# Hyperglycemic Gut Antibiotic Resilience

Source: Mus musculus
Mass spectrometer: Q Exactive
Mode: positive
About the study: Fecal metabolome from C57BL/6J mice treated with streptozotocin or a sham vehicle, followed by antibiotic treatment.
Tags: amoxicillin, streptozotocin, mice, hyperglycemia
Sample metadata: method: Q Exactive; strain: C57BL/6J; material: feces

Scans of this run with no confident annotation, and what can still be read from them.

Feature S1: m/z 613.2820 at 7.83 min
INTENSE (> 40 %): m/z 462.2668,126.0219 [C2H8NO3S+],480.2788
MODERATE (10–40 %): m/z 84.0807 [C5H10N+],498.2874,337.2510,319.2427,209.1321,227.1435 [C16H19O+],159.1170 [C12H15+],81.0699 [C6H9+],516.2979 [C26H46NO7S+ (loss of H3NO3S)],107.0854 [C8H11+],95.0854 [C7H11+],105.0697 [C8H9+],157.1011 [C12H13+],86.0964 [C5H12N+],93.0696 [C7H9+],119.0853 [C9H11+],79.0541 [C6H7+],213.1627,183.1167 [C14H15+],208.0637 [C7H14NO4S+],227.1786 [C17H23+]
FAINT (≤ 10 %): m/z 133.1012 [C10H13+],199.1484 [C15H19+],185.1319 [C14H17+],143.0857 [C11H11+]
Interpretation: The ion is C26H49N2O10S2+.

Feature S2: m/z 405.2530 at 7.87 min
INTENSE (> 40 %): m/z 405.2525 [C26H33N2O2+ precursor],349.1903 [C22H25N2O2+ (loss of C4H8)],390.2245
MODERATE (10–40 %): m/z 203.1174 [C12H15N2O+],333.1588 [C21H21N2O2+ (loss of C5H12)],389.2217 [C25H29N2O2+ (loss of CH4)],332.1639 [C22H22NO2+ (loss of C4H11N)],188.1072 [C12H14NO+],188.0937 [C11H12N2O+•],304.1329 [C20H18NO2+],173.0834 [C11H11NO+•],347.1743 [C22H23N2O2+ (loss of C4H10)],334.1661 [C21H22N2O2+•]
FAINT (≤ 10 %): m/z 202.1220 [C13H16NO+],186.0917 [C12H12NO+],216.1380 [C14H18NO+],174.0902,74.0236 [C2H4NO2+],56.0497 [C3H6N+],305.1280 [C19H17N2O2+],360.1798,218.1537 [C14H20NO+],166.0532,359.1764,341.2870,319.1448 [C20H19N2O2+ (loss of C6H14)],158.0964 [C11H12N+],307.1435
Interpretation: Best ion formula, uncertain: C26H33N2O2+.
Chance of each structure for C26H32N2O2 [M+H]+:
- CCOc1ccc2c(c1)C(C)=CC(C)(C)N2c1cc(O)cc2c1NC(C)(C)C=C2C: 0.17
- none of these: 0.83

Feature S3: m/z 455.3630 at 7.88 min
INTENSE (> 40 %): m/z 86.0963 [C5H12N+],145.1335 [C7H17N2O+],155.0102,128.1069 [C7H14NO+],98.9842
MODERATE (10–40 %): m/z 69.0699 [C5H9+],72.0444 [C3H6NO+],455.3671 [C29H47N2O2+ precursor],67.0542 [C5H7+],91.0541 [C7H7+],105.0699 [C8H9+],81.0699 [C6H9+],93.0699 [C7H9+],79.0540 [C6H7+],229.0468
FAINT (≤ 10 %): m/z 57.0700 [C4H9+],95.0854 [C7H11+],55.0544 [C4H7+],117.0699 [C9H9+],57.0336 [C3H5O+],133.1012 [C10H13+],131.0856 [C10H11+],84.0806 [C5H10N+],119.0853 [C9H11+],173.0209,97.1008 [C7H13+],109.1011 [C8H13+],107.0853 [C8H11+]
Interpretation: Best ion formula, uncertain: C29H47N2O2+.

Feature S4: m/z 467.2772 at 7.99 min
INTENSE (> 40 %): m/z 313.2733 [C19H37O3+],155.0103 [C3H8O5P+],98.9841 [H4O4P+]
MODERATE (10–40 %): m/z 57.0701 [C4H9+],71.0856 [C5H11+],449.2653 [C22H42O7P+ (loss of H2O)],81.0698 [C6H9+],95.0856 [C7H11+],85.1011 [C6H13+],109.1010 [C8H13+],121.0647 [C8H9O+],69.0698 [C5H9+],57.0337 [C3H5O+],67.0543 [C5H7+]
FAINT (≤ 10 %): m/z 83.0853 [C6H11+],55.0545 [C4H7+],133.1010 [C10H13+],313.2379 [C18H33O4+],136.9999 [C3H6O4P+],70.0652,97.1008 [C7H13+],91.0543 [C7H7+],173.0200 [C3H10O6P+],138.0918,238.9774,93.0698,217.9703,153.1217
Interpretation: Best ion formula, uncertain: C22H44O8P+.

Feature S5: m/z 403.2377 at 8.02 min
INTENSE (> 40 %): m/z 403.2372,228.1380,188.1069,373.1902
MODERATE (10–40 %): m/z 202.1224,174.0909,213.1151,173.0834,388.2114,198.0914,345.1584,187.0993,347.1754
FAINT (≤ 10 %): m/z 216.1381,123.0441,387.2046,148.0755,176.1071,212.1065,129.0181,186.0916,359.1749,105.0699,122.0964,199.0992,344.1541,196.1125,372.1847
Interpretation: Possibly a dimer of the ion at 202.1224. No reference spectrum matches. Candidate ion formulas, none certain: C26H31N2O2+ (89% of fragment height). If right, neutral C26H30N2O2, [M+H]+. Assuming C26H31N2O2+: main product ions: 373.1902 C24H25N2O2+, 359.1749 C23H23N2O2+, 347.1754 C22H23N2O2+, 345.1584 C22H21N2O2+, 228.1380 C15H18NO+, 216.1381 C14H18NO+, 212.1065 C14H14NO+, 202.1224 C13H16NO+, 198.0914 C13H12NO+, 196.1125 C14H14N+, 188.1069 C12H14NO+, 186.0916 C12H12NO+, 176.1071 C11H14NO+, 174.0909 C11H12NO+, 148.0755 C9H10NO+, 123.0441 C7H7O2+, 122.0964 C8H12N+, 105.0699 C8H9+. Losses from the precursor: C4H8 to 347.1754.

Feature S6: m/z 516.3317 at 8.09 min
INTENSE (> 40 %): m/z 133.1011 [C10H13+]
MODERATE (10–40 %): m/z 149.0960 [C10H13O+],189.1118 [C9H17O4+],171.1014 [C9H15O3+],91.0542 [C7H7+],85.0647 [C5H9O+],57.0701 [C4H9+]
FAINT (≤ 10 %): m/z 127.0753 [C7H11O2+],111.0804 [C7H11O+],153.0909 [C9H13O2+],69.0699 [C5H9+],79.0540 [C6H7+],81.0699 [C6H9+],85.0283 [C4H5O2+],337.2015 [C19H29O5+],69.0335 [C4H5O+],485.2885 [C29H41O6+ (loss of CH5N)],105.0697 [C8H9+],109.0651,147.0803,57.0336,55.0544,73.0282,83.0490,125.0961,67.0541,83.0854,95.0855
Interpretation: Ion C30H46NO6+, likely [M+NH4]+ of C30H42O6; structure open.

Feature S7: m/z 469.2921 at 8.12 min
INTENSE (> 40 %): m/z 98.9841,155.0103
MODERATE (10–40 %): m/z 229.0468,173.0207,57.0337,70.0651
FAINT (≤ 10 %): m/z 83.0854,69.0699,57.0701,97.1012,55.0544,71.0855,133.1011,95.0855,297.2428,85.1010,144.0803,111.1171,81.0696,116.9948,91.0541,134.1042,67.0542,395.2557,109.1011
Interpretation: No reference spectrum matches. No formula scored well. Low-mass fragments fit 97.1012 C7H13+, 83.0854 C6H11+, 70.0651 C4H8N+, 69.0699 C5H9+, 57.0701 C4H9+, 57.0337 C3H5O+, 55.0544 C4H7+.

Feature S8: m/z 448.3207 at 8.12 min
INTENSE (> 40 %): m/z 121.0648 [C8H9O+]
MODERATE (10–40 %): m/z 91.0542 [C7H7+],105.0699 [C8H9+],93.0698 [C7H9+],138.0914 [C8H12NO+],79.0542 [C6H7+],67.0543 [C5H7+]
FAINT (≤ 10 %): m/z 81.0698 [C6H9+],131.0855 [C10H11+],448.3175 [C28H43NNaO2+ precursor],95.0854 [C7H11+],119.0856 [C9H11+],117.0696 [C9H9+],103.0542 [C8H7+],145.1015 [C11H13+],107.0854 [C8H11+],133.1013 [C10H13+],121.1012,55.0544,129.0700,171.1169,157.1009,143.0855,122.0963,159.1167,95.0490,147.1172,86.0599
Interpretation: Ion C28H43NNaO2+, likely [M+Na]+ of C28H43NO2; structure open.

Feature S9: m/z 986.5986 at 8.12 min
INTENSE (> 40 %): m/z 133.1012 [C10H13+]
MODERATE (10–40 %): m/z 149.0959 [C10H13O+],91.0541 [C7H7+ benzyl/tropylium],485.2875 [C29H41O6+],189.1122 [C9H17O4+],171.1017 [C9H15O3+]
FAINT (≤ 10 %): m/z 85.0646 [C5H9O+],57.0701 [C4H9+],127.0753 [C7H11O2+],111.0804 [C7H11O+],337.2015 [C19H29O5+],81.0698 [C6H9+],147.0800 [C10H11O+],55.0544 [C4H7+],105.0701 [C8H9+],85.0283 [C4H5O2+],79.0541 [C6H7+],153.0912,910.9446,109.0642,71.0489,351.1823,90.0959
Interpretation: Likely CCCc1ccc(C2OC(C(O)CO)C3OC(c4ccc(CCC)cc4)OC(CCC)C3O2)cc1 (C29H40O6, [2M+NH4]+). Another ion of the same compound would help confirm this.

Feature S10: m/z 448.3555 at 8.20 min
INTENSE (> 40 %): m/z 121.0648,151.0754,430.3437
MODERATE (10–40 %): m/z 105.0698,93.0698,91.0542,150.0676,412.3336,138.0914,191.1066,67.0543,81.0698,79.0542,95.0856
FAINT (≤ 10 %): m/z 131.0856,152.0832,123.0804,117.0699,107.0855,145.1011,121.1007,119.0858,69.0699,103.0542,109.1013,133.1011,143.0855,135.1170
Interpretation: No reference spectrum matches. Candidate ion formulas, none certain: C26H46N3O3+ (100% of fragment height). If right, neutral C26H45N3O3, [M+H]+. Assuming C26H46N3O3+: fragments: 430.3437 C26H44N3O2+, 412.3336 C26H42N3O+, 191.1066 C12H15O2+, 151.0754 C9H11O2+, 145.1011 C11H13+, 143.0855 C11H11+, 138.0914 C8H12NO+, 135.1170 C10H15+, 133.1011 C10H13+, 131.0856 C10H11+, 123.0804 C8H11O+, 121.1007 C9H13+, 121.0648 C8H9O+, 119.0858 C9H11+, 117.0699 C9H9+, 109.1013 C8H13+, 107.0855 C8H11+, 105.0698 C8H9+, 103.0542 C8H7+, 95.0856 C7H11+, 93.0698 C7H9+, 91.0542 C7H7+, 81.0698 C6H9+, 79.0542 C6H7+, 69.0699 C5H9+, 67.0543 C5H7+. Losses from the precursor: H2O to 430.3437, 2 H2O to 412.3336.

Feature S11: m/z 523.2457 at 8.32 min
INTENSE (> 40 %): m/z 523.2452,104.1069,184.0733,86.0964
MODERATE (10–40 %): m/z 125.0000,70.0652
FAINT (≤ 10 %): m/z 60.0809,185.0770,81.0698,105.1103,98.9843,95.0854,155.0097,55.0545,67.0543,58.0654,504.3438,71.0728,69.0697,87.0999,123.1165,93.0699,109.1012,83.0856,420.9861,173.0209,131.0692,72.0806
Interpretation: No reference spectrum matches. No formula scored well. Low-mass fragments fit 104.1069 C5H14NO+, 95.0854 C7H11+, 86.0964 C5H12N+, 81.0698 C6H9+, 70.0652 C4H8N+, 67.0543 C5H7+, 60.0809 C3H10N+, 55.0545 C4H7+. Commonly read as 104.1069 (choline), 70.0652 (proline immonium), though other structures fit.

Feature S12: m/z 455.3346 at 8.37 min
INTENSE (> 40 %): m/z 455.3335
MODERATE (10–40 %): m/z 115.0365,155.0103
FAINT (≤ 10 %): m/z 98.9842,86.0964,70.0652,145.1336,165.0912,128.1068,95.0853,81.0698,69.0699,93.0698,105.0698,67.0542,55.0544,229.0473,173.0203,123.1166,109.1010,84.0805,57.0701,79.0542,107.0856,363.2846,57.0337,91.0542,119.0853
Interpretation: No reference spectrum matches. No formula scored well. Low-mass fragments fit 145.1336 C7H17N2O+, 128.1068 C7H14NO+, 123.1166 C9H15+, 119.0853 C9H11+, 109.1010 C8H13+, 107.0856 C8H11+, 105.0698 C8H9+, 95.0853 C7H11+, 93.0698 C7H9+, 91.0542 C7H7+, 86.0964 C5H12N+, 84.0805 C5H10N+, 81.0698 C6H9+, 79.0542 C6H7+, 70.0652 C4H8N+, 69.0699 C5H9+, 67.0542 C5H7+, 57.0701 C4H9+, 57.0337 C3H5O+, 55.0544 C4H7+. Commonly read as 86.0964 (leucine or isoleucine immonium), 70.0652 (proline immonium), though other structures fit.

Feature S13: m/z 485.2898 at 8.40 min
INTENSE (> 40 %): m/z 133.1012 [C10H13+]
MODERATE (10–40 %): m/z 91.0542 [C7H7+ benzyl/tropylium],313.2730
FAINT (≤ 10 %): m/z 105.0698 [C8H9+],57.0701 [C4H9+],149.0961 [C10H13O+],71.0855,81.0698,104.0619,147.0804,98.9841,171.1015,69.0699,111.0805,95.0856
Interpretation: Likely CCCc1ccc(C2OC(C(O)CO)C3OC(c4ccc(CCC)cc4)OC(CCC)C3O2)cc1 (C29H40O6, [M+H]+). Likely class: Benzene and substituted derivatives.
Chance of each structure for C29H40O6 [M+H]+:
- CCCc1ccc(C2OC(C(O)CO)C3OC(c4ccc(CCC)cc4)OC(CCC)C3O2)cc1: 0.86
- none of these: 0.14

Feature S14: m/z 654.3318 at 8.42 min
INTENSE (> 40 %): m/z 637.3043 [C33H51O8P2+ (loss of NH3)],581.2424 [C29H43O8P2+ (loss of C4H11N)]
MODERATE (10–40 %): m/z 337.0233 [C11H15O8P2+],57.0701 [C4H9+],83.0490 [C5H7O+],147.1167 [C11H15+],393.0858 [C15H23O8P2+],525.1808 [C25H35O8P2+]
FAINT (≤ 10 %): m/z 91.0541 [C7H7+],239.0461 [C11H12O4P+],141.0699 [C11H9+],469.1125,175.0154 [C6H8O4P+],169.0759,55.0545,105.0700,70.0652,119.0855,98.9841,65.0386,227.0465,95.0855,151.0153,86.0964,159.0808
Interpretation: Tentatively CC(C)(C)c1ccc(OP2(=O)OCC3(CO2)COP(=O)(Oc2ccc(C(C)(C)C)cc2C(C)(C)C)OC3)c(C(C)(C)C)c1 (C33H50O8P2, [M+NH4]+).
Chance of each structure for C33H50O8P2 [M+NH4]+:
- CC(C)(C)c1ccc(OP2(=O)OCC3(CO2)COP(=O)(Oc2ccc(C(C)(C)C)cc2C(C)(C)C)OC3)c(C(C)(C)C)c1: 0.51
- none of these: 0.49

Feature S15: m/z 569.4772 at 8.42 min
INTENSE (> 40 %): m/z 69.0699 [C5H9+],81.0698 [C6H9+],97.1012 [C7H13+],83.0854 [C6H11+],95.0855 [C7H11+],253.2157 [C16H29O2+],55.0545 [C4H7+],235.2055 [C16H27O+],67.0543 [C5H7+],281.2472 [C18H33O2+]
MODERATE (10–40 %): m/z 109.1012 [C8H13+],135.1168 [C10H15+],121.1012 [C9H13+],111.1167 [C8H15+],217.1948 [C16H25+],263.2366 [C18H31O+],133.1011 [C10H13+],93.0699 [C7H9+],107.0856 [C8H11+],119.0855 [C9H11+],57.0701 [C4H9+],147.1166 [C11H15+],161.1323 [C12H17+],245.2261 [C18H29+],91.0543 [C7H7+],79.0542 [C6H7+],123.1166 [C9H15+],105.0697 [C8H9+]
Interpretation: Best ion formula, uncertain: C34H65O6+.

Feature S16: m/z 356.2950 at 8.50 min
INTENSE (> 40 %): m/z 72.0444 [C3H6NO+],356.2947 [C24H38NO+ precursor],91.0542 [C7H7+],67.0542 [C5H7+],93.0699 [C7H9+]
MODERATE (10–40 %): m/z 105.0699 [C8H9+],79.0543 [C6H7+],81.0699 [C6H9+],72.0807 [C4H10N+],100.0756 [C5H10NO+],95.0855 [C7H11+],55.0545 [C4H7+],131.0858 [C10H11+],117.0697 [C9H9+],114.0913 [C6H12NO+],107.0858 [C8H11+],145.1013 [C11H13+],133.1011 [C10H13+],119.0855 [C9H11+],121.1011 [C9H13+],98.0601 [C5H8NO+],147.1172 [C11H15+]
FAINT (≤ 10 %): m/z 69.0699 [C5H9+],129.0700 [C10H9+],57.0701 [C4H9+],171.1180,161.1318 [C12H17+],143.0858 [C11H11+]
Interpretation: Tentatively the lipid FA 22:6 amide of dimethylamine (C24H37NO, [M+H]+).

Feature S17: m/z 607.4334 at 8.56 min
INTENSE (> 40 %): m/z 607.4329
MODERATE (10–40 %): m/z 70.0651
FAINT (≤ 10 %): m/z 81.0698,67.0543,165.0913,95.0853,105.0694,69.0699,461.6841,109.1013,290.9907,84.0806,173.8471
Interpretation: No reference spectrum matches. Candidate ion formulas, none certain: C34H59N2O7+ (81% of fragment height). Low-mass fragments fit 165.0913 C10H13O2+, 109.1013 C8H13+, 105.0694 C8H9+, 95.0853 C7H11+, 84.0806 C5H10N+, 81.0698 C6H9+, 70.0651 C4H8N+, 69.0699 C5H9+, 67.0543 C5H7+. Commonly read as 84.0806 (lysine or pipecolate immonium), 70.0651 (proline immonium), though other structures fit.

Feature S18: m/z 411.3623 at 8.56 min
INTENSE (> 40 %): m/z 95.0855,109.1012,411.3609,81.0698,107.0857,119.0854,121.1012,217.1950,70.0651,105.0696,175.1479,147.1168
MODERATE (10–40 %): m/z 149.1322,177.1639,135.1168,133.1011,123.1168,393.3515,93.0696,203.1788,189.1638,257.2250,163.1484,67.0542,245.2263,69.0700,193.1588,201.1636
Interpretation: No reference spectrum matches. No formula scored well. Losses from the precursor: H2O to 393.3515. Low-mass fragments fit 163.1484 C12H19+, 149.1322 C11H17+, 147.1168 C11H15+, 135.1168 C10H15+, 133.1011 C10H13+, 123.1168 C9H15+, 121.1012 C9H13+, 119.0854 C9H11+, 109.1012 C8H13+, 107.0857 C8H11+, 105.0696 C8H9+, 95.0855 C7H11+, 93.0696 C7H9+, 81.0698 C6H9+, 70.0651 C4H8N+, 69.0700 C5H9+, 67.0542 C5H7+. Commonly read as 70.0651 (proline immonium), though other structures fit.

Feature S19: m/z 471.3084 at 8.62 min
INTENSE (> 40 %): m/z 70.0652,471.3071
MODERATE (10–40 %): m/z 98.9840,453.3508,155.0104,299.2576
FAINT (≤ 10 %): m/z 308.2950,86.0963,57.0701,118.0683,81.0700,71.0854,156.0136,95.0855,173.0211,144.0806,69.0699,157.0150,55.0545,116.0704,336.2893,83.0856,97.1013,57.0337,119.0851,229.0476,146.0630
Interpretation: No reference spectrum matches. No formula scored well. Low-mass fragments fit 86.0963 C5H12N+, 70.0652 C4H8N+, 57.0701 C4H9+. Commonly read as 70.0652 (proline immonium), though other structures fit.
